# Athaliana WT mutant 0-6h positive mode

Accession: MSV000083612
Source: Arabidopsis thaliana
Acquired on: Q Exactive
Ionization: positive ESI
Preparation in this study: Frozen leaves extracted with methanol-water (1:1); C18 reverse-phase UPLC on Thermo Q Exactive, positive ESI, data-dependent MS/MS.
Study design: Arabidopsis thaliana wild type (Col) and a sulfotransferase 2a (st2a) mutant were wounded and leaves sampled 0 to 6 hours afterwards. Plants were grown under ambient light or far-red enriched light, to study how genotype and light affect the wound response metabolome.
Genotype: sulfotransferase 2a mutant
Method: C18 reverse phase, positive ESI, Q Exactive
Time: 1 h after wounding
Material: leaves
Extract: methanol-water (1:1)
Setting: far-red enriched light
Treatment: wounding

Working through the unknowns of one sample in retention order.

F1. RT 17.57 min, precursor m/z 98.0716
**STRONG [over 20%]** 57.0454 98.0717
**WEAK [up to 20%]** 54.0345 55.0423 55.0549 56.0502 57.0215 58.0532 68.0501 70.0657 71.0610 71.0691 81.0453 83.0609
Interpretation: Best ion formula, uncertain: C4H8N3+.
Annotated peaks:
- 98.0717 precursor
- 81.0453 C4H5N2+ (NH3 lost)
- 71.0610 C3H7N2+ (HCN lost)
- 57.0454 C2H5N2+ (C2H3N lost)
- 56.0502 C3H6N+ (CH2N2 lost)
- 54.0345 C3H4N+ (CH4N2 lost)

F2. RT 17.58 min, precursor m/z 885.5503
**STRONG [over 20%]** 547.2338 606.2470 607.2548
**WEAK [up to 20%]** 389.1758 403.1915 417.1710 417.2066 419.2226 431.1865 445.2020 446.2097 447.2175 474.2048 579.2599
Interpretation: [M+H]+ of C55H72N4O6; a weak lead is Pheophytin-b, C=Cc1c(C)c2cc3nc(c4c5[nH]c(cc6nc(cc1[nH]2)C(C=O)=C6CC)c(C)c5C(=O)C4C(=O)OC)C(CCC(=O)OCC=C(C)CCCC(C)CCCC(C)CCCC(C)C)C3C or something close to it. Class: Tetrapyrroles and derivatives.
Annotated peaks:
- 607.2548 C35H35N4O6+
- 606.2470 C35H34N4O6+•
- 579.2599 C34H35N4O5+
- 547.2338 C33H31N4O4+
- 474.2048 C27H28N3O5+
- 446.2097 C26H28N3O4+
- 417.2066 C27H29O4+
Structure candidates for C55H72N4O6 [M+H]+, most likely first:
- 0.50 Pheophytin-b, C=Cc1c(C)c2cc3nc(c4c5[nH]c(cc6nc(cc1[nH]2)C(C=O)=C6CC)c(C)c5C(=O)C4C(=O)OC)C(CCC(=O)OCC=C(C)CCCC(C)CCCC(C)CCCC(C)C)C3C
- 0.50 none of these

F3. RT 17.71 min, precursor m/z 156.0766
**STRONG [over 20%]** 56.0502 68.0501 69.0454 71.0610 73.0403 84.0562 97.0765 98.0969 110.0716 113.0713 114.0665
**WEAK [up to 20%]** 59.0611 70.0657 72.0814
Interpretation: Likely formula C6H9N3O2 ([M+H]+, ion C6H10N3O2+).
Annotated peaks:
- 114.0665 C4H8N3O+ (C2H2O lost)
- 113.0713 C5H9N2O+ (HNCO lost)
- 110.0716 C5H8N3+ (CH2O2 lost)
- 97.0765 C5H9N2+ (CHNO2 lost)
- 84.0562 C3H6N3+ (C3H4O2 lost)
- 73.0403 C2H5N2O+ (C4H5NO lost)
- 72.0814 C4H10N+ (C2N2O2 lost)
- 71.0610 C3H7N2+ (C3H3NO2 lost)
- 70.0657 C4H8N+ (C2H2N2O2 lost)
- 69.0454 C3H5N2+ (C3H5NO2 lost)
- 68.0501 C4H6N+ (C2H4N2O2 lost)
- 59.0611 C2H7N2+ (C4H3NO2 lost)
- 56.0502 C3H6N+
Structure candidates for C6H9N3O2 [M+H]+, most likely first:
- 0.13 histidine, NC(Cc1c[nH]cn1)C(=O)O
- 0.07 3-(1-Pyrazolyl)-alanine, NC(Cn1cccn1)C(=O)O
- 0.07 2-(pyrazol-1-ylamino)propanoic acid, CC(Nn1cccn1)C(=O)O
- 0.73 none of these

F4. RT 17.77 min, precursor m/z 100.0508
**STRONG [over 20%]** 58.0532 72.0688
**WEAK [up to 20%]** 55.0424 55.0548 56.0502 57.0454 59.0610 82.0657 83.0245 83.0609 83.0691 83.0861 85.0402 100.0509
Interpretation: Best ion formula, uncertain: C3H6N3O+. May be an in-source fragment.
Annotated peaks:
- 100.0509 precursor
- 83.0245 C3H3N2O+ (NH3 lost)
- 57.0454 C2H5N2+ (HNCO lost)

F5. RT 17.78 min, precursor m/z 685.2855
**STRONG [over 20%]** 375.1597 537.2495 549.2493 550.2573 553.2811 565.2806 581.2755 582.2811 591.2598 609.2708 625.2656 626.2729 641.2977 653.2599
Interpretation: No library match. Formula candidates: C36H45O13+ (96% of fragment height). If right, neutral C36H44O13, [M+H]+. If C36H45O13+: assigned ions: 653.2599 C35H41O12+, 641.2977 C35H45O11+, 625.2656 C34H41O11+, 609.2708 C34H41O10+, 591.2598 C34H39O9+, 581.2755 C33H41O9+, 565.2806 C33H41O8+, 553.2811 C32H41O8+, 549.2493 C32H37O8+, 537.2495 C31H37O8+, 375.1597 C24H23O4+. Precursor loses CO2 to 641.2977, C2H4O2 to 625.2656.

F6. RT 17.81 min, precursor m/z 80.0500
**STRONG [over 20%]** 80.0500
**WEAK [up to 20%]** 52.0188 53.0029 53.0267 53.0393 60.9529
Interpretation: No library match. Formula: undetermined. Precursor loses HCN to 53.0393, C2H4 to 52.0188. By mass alone: 53.0393 C4H5+, 52.0188 C3H2N+.

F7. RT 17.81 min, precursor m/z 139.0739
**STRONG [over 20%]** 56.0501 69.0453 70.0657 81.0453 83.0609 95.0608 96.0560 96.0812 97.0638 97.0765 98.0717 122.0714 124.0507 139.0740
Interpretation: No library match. Formula: undetermined. Precursor loses C2H2O to 97.0638. By mass alone: 124.0507 C5H6N3O+, 122.0714 C6H8N3+, 98.0717 C4H8N3+, 97.0765 C5H9N2+, 96.0560 C4H6N3+, 95.0608 C5H7N2+, 83.0609 C4H7N2+, 81.0453 C4H5N2+, 70.0657 C4H8N+, 69.0453 C3H5N2+.

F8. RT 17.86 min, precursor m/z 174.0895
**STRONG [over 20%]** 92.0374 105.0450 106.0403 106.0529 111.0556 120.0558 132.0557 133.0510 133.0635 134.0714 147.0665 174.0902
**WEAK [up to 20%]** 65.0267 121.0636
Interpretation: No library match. Formula: undetermined. By mass alone: 134.0714 C7H8N3+, 132.0557 C7H6N3+, 120.0558 C6H6N3+, 111.0556 C5H7N2O+, 106.0403 C5H4N3+, 105.0450 C6H5N2+.

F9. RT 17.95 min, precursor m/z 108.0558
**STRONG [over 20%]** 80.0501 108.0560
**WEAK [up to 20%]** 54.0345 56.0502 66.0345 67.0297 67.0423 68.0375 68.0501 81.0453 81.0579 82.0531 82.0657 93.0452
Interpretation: Likely formula C5H5N3 ([M+H]+, ion C5H6N3+).

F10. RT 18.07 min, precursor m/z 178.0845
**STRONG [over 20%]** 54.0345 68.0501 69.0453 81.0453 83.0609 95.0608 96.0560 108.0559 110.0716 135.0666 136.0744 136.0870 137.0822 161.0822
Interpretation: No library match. Formula: undetermined. Precursor loses C2H2O to 136.0744. By mass alone: 136.0870 C7H10N3+, 110.0716 C5H8N3+, 108.0559 C5H6N3+, 83.0609 C4H7N2+, 69.0453 C3H5N2+, 68.0501 C4H6N+, 54.0345 C3H4N+.

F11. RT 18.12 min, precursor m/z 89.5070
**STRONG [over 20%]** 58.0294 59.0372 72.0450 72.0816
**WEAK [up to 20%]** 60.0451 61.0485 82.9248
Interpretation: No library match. Formula: undetermined.

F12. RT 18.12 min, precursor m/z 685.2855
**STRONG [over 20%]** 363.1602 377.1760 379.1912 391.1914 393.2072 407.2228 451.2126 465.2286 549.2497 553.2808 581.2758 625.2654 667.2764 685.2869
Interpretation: Best ion formula, uncertain: C37H41N4O9+.
Annotated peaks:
- 685.2869 precursor
- 667.2764 C37H39N4O8+ (H2O lost)
- 625.2654 C35H37N4O7+ (C2H4O2 lost)
- 379.1912 C24H27O4+

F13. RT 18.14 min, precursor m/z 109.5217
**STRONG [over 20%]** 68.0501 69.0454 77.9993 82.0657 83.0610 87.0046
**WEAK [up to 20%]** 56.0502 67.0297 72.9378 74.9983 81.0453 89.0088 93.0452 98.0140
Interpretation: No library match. Formula: undetermined.

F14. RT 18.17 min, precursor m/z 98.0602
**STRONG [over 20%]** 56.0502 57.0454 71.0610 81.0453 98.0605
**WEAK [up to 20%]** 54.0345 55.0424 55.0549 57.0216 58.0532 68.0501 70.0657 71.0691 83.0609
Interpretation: Best ion formula, uncertain: C5H8NO+. This spectrum alone may not be enough to confirm it.

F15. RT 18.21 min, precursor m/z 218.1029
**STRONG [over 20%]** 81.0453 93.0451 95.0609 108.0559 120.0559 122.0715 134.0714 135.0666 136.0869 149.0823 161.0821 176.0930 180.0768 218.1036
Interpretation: Best ion formula, uncertain: C10H12N5O+. Another ion of the same compound would help confirm this.
Annotated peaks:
- 218.1036 precursor
- 176.0930 C8H10N5+ (C2H2O lost)
- 161.0821 C8H9N4+ (C2H3NO lost)
- 149.0823 C7H9N4+ (C3H3NO lost)
- 136.0869 C7H10N3+ (C3H2N2O lost)
- 135.0666 C6H7N4+ (C4H5NO lost)
- 134.0714 C7H8N3+ (C3H4N2O lost)
- 122.0715 C6H8N3+ (C4H4N2O lost)
- 120.0559 C6H6N3+ (C4H6N2O lost)
- 108.0559 C5H6N3+
- 95.0609 C5H7N2+
- 93.0451 C5H5N2+
- 81.0453 C4H5N2+
